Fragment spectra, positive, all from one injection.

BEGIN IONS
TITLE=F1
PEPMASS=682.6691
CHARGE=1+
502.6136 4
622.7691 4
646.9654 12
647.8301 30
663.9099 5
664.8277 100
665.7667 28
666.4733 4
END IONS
Tentative composition C43H88NO4+. This scan alone may not settle the call. RT 4110 s.

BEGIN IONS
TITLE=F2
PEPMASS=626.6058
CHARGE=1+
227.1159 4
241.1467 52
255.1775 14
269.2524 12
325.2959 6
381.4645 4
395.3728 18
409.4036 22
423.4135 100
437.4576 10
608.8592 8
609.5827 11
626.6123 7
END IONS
Composition C39H80NO4+; not identified further. This scan alone may not settle the call. Some main peaks are unassigned, so the spectrum may be mixed. RT 4115 s.

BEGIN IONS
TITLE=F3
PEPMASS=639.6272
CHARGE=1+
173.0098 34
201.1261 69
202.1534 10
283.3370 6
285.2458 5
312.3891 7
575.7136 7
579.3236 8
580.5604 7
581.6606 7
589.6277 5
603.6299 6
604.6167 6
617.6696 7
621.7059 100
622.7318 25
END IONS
Tentative composition C41H83O4+. Another ion of the same compound would help confirm this. RT 4098 s.

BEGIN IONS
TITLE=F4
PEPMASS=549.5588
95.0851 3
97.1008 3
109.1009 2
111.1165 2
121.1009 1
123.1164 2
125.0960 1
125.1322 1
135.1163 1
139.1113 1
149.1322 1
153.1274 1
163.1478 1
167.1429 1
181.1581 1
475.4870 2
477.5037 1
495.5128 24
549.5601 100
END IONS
Tentative composition C37H73O2+. (p = 0.78). RT 4100 s.
Peak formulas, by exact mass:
549.5601 C37H73O2+ precursor
495.5128 C33H67O2+ (C4H6 lost)
475.4870 C33H63O+ (C4H10O lost)
153.1274 C10H17O+
139.1113 C9H15O+
135.1163 C10H15+
123.1164 C9H15+
111.1165 C8H15+
109.1009 C8H13+
97.1008 C7H13+
95.0851 C7H11+

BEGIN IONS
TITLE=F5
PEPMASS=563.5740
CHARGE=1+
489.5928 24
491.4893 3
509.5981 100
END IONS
Likely inorganic or metal-containing ion. This scan alone may not settle the call. (p = 0.78). RT 4135 s.

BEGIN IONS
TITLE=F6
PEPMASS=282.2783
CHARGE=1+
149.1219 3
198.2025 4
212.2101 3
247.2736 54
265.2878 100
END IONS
Tentative composition C18H36NO+. Some main peaks are unassigned, so the spectrum may be mixed. RT 4113 s.

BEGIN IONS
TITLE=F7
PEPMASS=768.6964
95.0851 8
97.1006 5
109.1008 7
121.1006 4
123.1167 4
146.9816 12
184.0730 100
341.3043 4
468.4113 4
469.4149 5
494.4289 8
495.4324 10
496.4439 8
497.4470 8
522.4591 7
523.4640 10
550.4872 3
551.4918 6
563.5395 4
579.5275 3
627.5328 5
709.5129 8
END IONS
By mass alone: 109.1008 C8H13+, 95.0851 C7H11+. No formula scored well. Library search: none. RT 4130 s.

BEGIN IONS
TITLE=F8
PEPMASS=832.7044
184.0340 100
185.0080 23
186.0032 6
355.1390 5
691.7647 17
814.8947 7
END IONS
Tentative composition C48H97NO7P+. What was isolated is the M+2 isotope of that ion. RT 4118 s.

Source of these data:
Species: Homo sapiens
MS platform: LTQ Orbitrap Velos
Preparation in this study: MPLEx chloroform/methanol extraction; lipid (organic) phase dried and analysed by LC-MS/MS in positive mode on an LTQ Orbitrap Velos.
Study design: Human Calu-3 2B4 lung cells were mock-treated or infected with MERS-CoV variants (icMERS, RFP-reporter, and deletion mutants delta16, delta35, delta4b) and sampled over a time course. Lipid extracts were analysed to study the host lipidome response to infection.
Sample metadata: time: 18 hours; method: lipidomics, positive mode; treatment: mock infection; material: Calu-3 2B4 cells
Data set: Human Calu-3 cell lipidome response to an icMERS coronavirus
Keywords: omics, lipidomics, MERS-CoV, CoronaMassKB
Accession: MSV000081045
